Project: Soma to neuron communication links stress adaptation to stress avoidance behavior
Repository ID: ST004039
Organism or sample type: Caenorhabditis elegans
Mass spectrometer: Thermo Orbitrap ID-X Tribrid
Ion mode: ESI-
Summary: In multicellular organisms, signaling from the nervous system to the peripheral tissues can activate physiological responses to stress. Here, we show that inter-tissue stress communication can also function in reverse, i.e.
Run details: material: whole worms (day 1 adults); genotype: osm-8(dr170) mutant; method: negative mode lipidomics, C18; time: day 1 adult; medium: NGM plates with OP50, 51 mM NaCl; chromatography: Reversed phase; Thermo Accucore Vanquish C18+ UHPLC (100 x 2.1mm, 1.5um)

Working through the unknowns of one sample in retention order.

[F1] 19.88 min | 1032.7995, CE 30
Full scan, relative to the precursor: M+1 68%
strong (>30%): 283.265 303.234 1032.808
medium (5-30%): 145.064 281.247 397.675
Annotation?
Ion formula probably C61H111NO9P-.
Annotated peaks: 283.265 = C18H35O2-; 303.234 = C20H31O2-; 1032.808 = precursor
Structure candidates for C61H112NO9P [M-H]-, most likely first: CCCCCC=CCC=CCC=CCC=CCCCC(=O)OC(COC(=O)CCCCCCCCCCCCCCCCC)COP(=O)(O)OCCNC(=O)CCCCCCCCCCCCCCCCC (0.10); other (0.90)

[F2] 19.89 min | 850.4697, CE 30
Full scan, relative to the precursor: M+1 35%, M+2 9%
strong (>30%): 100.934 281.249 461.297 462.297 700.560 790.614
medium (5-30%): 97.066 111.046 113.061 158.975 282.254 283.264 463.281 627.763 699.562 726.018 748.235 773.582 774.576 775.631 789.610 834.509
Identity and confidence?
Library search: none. No confident formula.

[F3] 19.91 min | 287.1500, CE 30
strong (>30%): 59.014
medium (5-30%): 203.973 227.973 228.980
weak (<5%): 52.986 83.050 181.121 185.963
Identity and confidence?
Ion formula probably C14H23O6-. The spectrum may be mixed.
Annotated peaks: 59.014 = C2H3O2-

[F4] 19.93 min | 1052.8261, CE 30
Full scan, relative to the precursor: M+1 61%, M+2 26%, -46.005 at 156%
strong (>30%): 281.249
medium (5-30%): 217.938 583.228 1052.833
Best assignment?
Ion formula probably C61H115NO10P-. Another ion of the same compound would help confirm this.
Annotated peaks: 281.249 = C18H33O2-; 1052.833 = precursor

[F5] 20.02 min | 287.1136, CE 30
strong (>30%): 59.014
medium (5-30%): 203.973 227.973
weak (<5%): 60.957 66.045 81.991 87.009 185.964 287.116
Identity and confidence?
Ion formula probably C13H19O7-. The spectrum may be mixed.
Annotated peaks: 59.014 = C2H3O2-; 287.116 = precursor

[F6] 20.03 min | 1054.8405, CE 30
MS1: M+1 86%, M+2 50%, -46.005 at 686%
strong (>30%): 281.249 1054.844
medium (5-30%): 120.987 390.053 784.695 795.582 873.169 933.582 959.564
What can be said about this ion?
Ion formula probably C61H117NO10P-. Another ion of the same compound would help confirm this.
Annotated peaks: 281.249 = C18H33O2-; 784.695 = C47H95NO5P-; 1054.844 = precursor

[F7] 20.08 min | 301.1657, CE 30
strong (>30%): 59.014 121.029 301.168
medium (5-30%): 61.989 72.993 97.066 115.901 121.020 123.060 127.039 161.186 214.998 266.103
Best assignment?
The ion is C15H25O6-. A better scan would help confirm this. The spectrum may be mixed.
Annotated peaks: 59.014 = C2H3O2-; 72.993 = C2HO3-; 97.066 = C6H9O-; 121.029 = C7H5O2-; 127.039 = C6H7O3-; 301.168 = precursor

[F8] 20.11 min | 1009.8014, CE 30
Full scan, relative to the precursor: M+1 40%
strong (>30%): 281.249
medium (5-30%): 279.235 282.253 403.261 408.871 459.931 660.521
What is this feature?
Likely formula C59H112NO9P ([M-H]-, ion C59H111NO9P-). Likely class: Glycerophospholipids. The selected precursor is its M+1 isotope peak.

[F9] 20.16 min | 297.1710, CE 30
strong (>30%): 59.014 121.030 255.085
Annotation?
Ion formula probably C16H25O5-. Another ion of the same compound would help confirm this. The spectrum may be mixed.
Annotated peaks: 59.014 = C2H3O2-; 121.030 = C7H5O2-

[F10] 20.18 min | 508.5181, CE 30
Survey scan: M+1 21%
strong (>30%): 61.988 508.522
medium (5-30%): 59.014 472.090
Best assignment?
The ion is C34H67O2-. The selected precursor is its M+1 isotope peak.

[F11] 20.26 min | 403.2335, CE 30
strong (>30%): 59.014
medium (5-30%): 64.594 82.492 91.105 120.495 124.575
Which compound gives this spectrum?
The ion is C20H35O8-. A better scan would help confirm this. The spectrum may be mixed.

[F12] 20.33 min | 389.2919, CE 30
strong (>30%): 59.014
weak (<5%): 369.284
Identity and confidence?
The ion is C21H41O6-. A better scan would help confirm this. The spectrum may be mixed.
Annotated peaks: 59.014 = C2H3O2-

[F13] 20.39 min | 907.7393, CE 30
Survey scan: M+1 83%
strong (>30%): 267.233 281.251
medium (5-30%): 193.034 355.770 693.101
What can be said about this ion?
Ion formula probably C58H99O7-.

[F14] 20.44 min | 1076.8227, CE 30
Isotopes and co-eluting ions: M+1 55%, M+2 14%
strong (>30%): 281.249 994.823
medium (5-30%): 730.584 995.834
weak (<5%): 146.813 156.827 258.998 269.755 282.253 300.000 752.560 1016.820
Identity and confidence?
Ion formula probably C61H116NNaO10P-.
Annotated peaks: 281.249 = C18H33O2-; 994.823 = C59H113NO8P- loss of C2H3NaO2

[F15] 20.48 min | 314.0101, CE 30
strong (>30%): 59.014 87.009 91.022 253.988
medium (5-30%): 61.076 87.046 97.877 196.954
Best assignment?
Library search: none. No confident formula. The spectrum may be mixed.

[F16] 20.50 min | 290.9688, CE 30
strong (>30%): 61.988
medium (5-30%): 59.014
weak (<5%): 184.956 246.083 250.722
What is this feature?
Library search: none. Candidate ion formulas, none certain: C8H5Cl2N4O4- (score 0.22, explains 82%).

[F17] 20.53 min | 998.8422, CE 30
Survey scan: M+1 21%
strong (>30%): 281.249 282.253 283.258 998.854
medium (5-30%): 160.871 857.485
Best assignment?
Ion formula probably C59H115NO8P-. The selected precursor is its M+2 isotope peak.

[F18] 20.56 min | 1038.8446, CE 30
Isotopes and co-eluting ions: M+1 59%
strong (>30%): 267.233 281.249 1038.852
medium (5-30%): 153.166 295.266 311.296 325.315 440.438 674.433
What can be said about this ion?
Ion formula probably C61H117NO9P-.
Annotated peaks: 153.166 = C11H21-; 267.233 = C17H31O2-; 281.249 = C18H33O2-; 311.296 = C20H39O2-; 1038.852 = precursor
Structure candidates for C61H118NO9P [M-H]-, most likely first: CCCCCCCC=CCCCCCCCC(=O)OCC(COP(=O)(O)OCCNC(=O)CCCCCCCCCCCCCCCCC)OC(=O)CCCCCCCCCCCCCCCCCCCC (in silico) (0.07); CCCCCCCCC=CCCCCCCCC(=O)OCC(COP(=O)(O)OCCNC(=O)CCCCCCCCCCCCCCCCC)OC(=O)CCCCCCCCCCCCCCCCCCC (0.03); other (0.90)

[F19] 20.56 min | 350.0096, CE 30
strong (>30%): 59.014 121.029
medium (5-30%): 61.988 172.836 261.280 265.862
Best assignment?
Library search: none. No confident formula.

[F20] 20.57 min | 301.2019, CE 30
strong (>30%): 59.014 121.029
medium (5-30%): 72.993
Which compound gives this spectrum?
Ion formula probably C16H29O5-. A better scan would help confirm this. The spectrum may be mixed.
Annotated peaks: 59.014 = C2H3O2-; 72.993 = C2HO3-; 121.029 = C7H5O2-

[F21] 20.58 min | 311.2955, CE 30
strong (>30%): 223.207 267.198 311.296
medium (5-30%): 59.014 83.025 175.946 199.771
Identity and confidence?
Likely formula C20H40O2 ([M-H]-, ion C20H39O2-). The spectrum may be mixed.

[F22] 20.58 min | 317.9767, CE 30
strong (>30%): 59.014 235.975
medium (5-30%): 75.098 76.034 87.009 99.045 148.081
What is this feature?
Likely salt cluster ion: C6H11NO8PNaK-. A better scan would help confirm this. The spectrum may be mixed.
